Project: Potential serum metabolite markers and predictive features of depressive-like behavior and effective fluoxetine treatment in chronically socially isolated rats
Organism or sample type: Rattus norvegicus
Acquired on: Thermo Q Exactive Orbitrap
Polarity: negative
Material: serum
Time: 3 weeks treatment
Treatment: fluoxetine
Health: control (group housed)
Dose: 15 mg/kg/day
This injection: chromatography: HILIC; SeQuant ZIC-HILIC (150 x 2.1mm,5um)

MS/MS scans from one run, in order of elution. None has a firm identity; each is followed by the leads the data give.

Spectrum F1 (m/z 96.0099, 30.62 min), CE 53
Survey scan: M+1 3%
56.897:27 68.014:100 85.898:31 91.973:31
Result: Likely inorganic or metal-containing ion. (p = 0.65)

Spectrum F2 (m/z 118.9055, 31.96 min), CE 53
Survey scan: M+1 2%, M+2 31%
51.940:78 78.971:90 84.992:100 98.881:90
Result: Likely inorganic or metal-containing ion. (p = 0.65)

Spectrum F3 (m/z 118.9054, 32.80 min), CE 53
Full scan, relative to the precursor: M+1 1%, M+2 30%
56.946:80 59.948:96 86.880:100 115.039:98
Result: Likely inorganic or metal-containing ion. (p = 0.65)
